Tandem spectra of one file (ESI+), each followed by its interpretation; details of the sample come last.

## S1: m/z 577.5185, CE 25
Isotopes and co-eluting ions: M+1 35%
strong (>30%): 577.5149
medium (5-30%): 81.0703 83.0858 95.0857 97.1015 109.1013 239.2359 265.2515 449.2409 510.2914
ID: By mass alone: 109.1013 C8H13+, 97.1015 C7H13+, 95.0857 C7H11+, 83.0858 C6H11+, 81.0703 C6H9+. No formula scored well. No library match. tR 3.3 min.

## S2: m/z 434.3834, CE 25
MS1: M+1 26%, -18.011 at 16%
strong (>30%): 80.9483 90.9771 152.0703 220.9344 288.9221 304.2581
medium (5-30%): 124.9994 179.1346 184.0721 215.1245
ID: By mass alone: 152.0703 C8H10NO2+. No formula scored well. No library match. tR 3.3 min.

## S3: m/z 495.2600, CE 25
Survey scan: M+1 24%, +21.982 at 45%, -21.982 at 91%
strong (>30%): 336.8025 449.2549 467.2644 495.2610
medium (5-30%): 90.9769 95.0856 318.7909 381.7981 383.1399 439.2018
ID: Losses from the precursor: CH2O2 to 449.2549. By mass alone: 95.0856 C7H11+. No formula scored well. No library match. tR 3.3 min.

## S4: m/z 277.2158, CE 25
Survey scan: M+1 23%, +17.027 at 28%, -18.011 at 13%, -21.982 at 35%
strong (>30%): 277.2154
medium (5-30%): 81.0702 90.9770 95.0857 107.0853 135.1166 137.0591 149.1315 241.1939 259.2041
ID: Ion formula C18H29O2+; adduct and structure open. tR 3.3 min.
Fragment ions: 81.0702: C6H9+; 95.0857: C7H11+; 107.0853: C8H11+; 135.1166: C10H15+; 137.0591: C8H9O2+; 277.2154: precursor

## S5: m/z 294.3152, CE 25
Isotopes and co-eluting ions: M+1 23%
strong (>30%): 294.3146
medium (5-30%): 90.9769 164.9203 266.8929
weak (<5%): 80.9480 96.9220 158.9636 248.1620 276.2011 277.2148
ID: No formula scored well. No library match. tR 3.3 min.

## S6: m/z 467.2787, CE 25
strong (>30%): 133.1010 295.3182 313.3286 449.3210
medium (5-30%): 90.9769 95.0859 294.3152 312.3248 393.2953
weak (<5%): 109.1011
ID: By mass alone: 133.1010 C10H13+, 95.0859 C7H11+. No formula scored well. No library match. The spectrum may be mixed. tR 3.4 min.

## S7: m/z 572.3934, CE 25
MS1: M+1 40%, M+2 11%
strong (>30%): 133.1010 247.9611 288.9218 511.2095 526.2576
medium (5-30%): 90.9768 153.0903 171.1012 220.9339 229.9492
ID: By mass alone: 171.1012 C9H15O3+, 133.1010 C10H13+. No formula scored well. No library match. tR 3.4 min.

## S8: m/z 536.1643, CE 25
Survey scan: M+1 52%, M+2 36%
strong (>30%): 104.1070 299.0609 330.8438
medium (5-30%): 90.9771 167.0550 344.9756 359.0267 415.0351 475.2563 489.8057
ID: Reads as siloxane background ion. tR 3.4 min.

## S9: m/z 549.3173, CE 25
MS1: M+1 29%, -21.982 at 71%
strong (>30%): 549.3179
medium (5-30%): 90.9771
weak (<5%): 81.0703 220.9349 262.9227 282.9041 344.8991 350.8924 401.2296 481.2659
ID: Ion formula probably C32H46NaO6+. Another ion of the same compound would help confirm this. tR 3.4 min.

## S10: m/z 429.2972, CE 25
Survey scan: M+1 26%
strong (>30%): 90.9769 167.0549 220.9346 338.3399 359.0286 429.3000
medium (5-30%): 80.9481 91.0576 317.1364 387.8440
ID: Ion formula probably C22H46KO5+. Another ion of the same compound would help confirm this. Much of the strong signal is not assigned to this ion. tR 3.4 min.

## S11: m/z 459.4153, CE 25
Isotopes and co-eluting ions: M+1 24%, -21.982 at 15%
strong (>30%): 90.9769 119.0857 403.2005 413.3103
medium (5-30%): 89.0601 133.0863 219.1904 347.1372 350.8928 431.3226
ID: By mass alone: 133.0863 C6H13O3+, 119.0857 C9H11+, 89.0601 C4H9O2+. No formula scored well. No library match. tR 3.4 min.

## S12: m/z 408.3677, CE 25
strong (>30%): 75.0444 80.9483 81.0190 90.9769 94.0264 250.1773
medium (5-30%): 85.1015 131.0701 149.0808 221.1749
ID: C22H50NO5+; most likely C22H46O5 as [M+NH4]+. No structure assigned. The spectrum may be mixed. tR 3.4 min.
Candidates for C22H46O5 [M+NH4]+, with the chance of each: 2-[2-[2-(2-tetradecoxyethoxy)ethoxy]ethoxy]ethanol, CCCCCCCCCCCCCCOCCOCCOCCOCCO: 41%; none of these: 59%
Fragment ions: 75.0444: C3H7O2+; 81.0190: CH5O4+; 85.1015: C6H13+; 131.0701: C6H11O3+; 149.0808: C6H13O4+; 221.1749: C11H25O4+

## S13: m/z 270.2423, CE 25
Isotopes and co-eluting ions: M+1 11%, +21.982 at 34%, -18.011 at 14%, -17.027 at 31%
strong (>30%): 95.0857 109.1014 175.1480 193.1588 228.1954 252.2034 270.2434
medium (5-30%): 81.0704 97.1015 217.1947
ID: Ion formula C16H32NO2+; adduct and structure open. tR 3.4 min.
Fragment ions: 81.0704: C6H9+; 95.0857: C7H11+; 97.1015: C7H13+; 109.1014: C8H13+; 175.1480: C13H19+ (loss of C3H13NO2); 193.1588: C13H21O+ (loss of C3H11NO); 217.1947: C16H25+ (loss of 2 H2O + NH3); 228.1954: C13H26NO2+ (loss of C3H6); 270.2434: precursor

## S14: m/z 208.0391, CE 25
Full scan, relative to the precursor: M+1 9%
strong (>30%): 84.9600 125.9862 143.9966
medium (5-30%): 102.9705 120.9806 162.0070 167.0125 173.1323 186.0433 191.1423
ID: Reads as calcium adduct ion (CaC7H10N3O2+). tR 3.4 min.

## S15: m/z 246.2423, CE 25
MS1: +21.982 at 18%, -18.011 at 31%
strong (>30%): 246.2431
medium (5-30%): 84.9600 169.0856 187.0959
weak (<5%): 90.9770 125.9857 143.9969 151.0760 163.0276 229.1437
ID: No formula scored well. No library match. tR 3.5 min.

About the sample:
Organism or sample type: Homo sapiens
Mass spectrometer: ABI Sciex 6600 TripleTOF
Genotype: circLARP2 knockout
Material: Cultured cells
Strain: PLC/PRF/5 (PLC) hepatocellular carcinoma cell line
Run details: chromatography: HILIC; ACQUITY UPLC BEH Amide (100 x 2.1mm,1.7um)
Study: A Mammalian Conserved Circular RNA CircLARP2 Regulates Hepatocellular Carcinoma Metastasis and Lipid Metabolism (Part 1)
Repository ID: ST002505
